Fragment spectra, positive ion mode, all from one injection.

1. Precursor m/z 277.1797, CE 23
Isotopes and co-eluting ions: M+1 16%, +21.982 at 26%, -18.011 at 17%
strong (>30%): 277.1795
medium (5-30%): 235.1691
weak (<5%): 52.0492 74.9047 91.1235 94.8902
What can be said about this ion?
Mass differences fit C2H2O to 235.1691. Ion formula probably C17H25O3+. Retention time: 2.8 min.

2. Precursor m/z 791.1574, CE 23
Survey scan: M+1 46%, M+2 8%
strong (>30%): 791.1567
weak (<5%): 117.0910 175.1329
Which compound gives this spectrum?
Tentatively O=C1OCCOC(=O)c2ccc(cc2)C(=O)OCCOC(=O)c2ccc1cc2 (C20H16O8, [2M+Na]+). This ion alone may not settle the call. (p = 0.57). Retention time: 2.8 min.

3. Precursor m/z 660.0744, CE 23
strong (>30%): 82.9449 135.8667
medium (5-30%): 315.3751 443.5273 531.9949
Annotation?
Likely inorganic or metal-containing ion. (p = 0.65). Retention time: 2.9 min.

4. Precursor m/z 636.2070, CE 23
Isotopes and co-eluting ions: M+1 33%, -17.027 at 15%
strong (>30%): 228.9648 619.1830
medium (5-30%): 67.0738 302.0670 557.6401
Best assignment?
Tentative formulas, best first: C30H40BrFN3O6+ 0.14; C28H37F3NO10S+ 0.14; C30H34F3N3O7P+ 0.11. Retention time: 2.9 min.

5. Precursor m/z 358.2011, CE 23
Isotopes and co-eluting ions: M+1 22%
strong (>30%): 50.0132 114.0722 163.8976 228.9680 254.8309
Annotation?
Ion formula probably C21H28NO4+. Retention time: 2.9 min.

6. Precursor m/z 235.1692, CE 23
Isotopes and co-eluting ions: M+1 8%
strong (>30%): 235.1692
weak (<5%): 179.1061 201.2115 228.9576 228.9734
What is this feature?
Mass differences fit C4H8 to 179.1061. Ion formula probably C15H23O2+. Retention time: 2.9 min.

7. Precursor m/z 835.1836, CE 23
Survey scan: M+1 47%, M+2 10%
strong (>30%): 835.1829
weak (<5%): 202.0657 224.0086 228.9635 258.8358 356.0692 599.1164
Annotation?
Ion formula probably C42H36NaO17+. This ion alone may not settle the call. Retention time: 3.0 min.

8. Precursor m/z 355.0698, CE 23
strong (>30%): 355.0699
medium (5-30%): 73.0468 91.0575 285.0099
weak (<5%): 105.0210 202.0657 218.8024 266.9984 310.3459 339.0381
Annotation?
Likely siloxane background ion. (p = 0.95). Retention time: 3.0 min.

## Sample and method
Species: Homo sapiens
Instrument: Thermo Orbitrap Exploris 240
Study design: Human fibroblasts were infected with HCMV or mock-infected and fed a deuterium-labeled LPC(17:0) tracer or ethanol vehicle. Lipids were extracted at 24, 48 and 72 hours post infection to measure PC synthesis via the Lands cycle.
Time: 72 hours post infection
Treatment: HCMV infection (TB40/E-GFP)
Material: cultured fibroblast cells
Strain: HFF-hTERT fibroblasts
This injection: chromatography: Reversed phase; Phenomenex Kinetex C18 (100 x 2.1mm,2.6um)
Study: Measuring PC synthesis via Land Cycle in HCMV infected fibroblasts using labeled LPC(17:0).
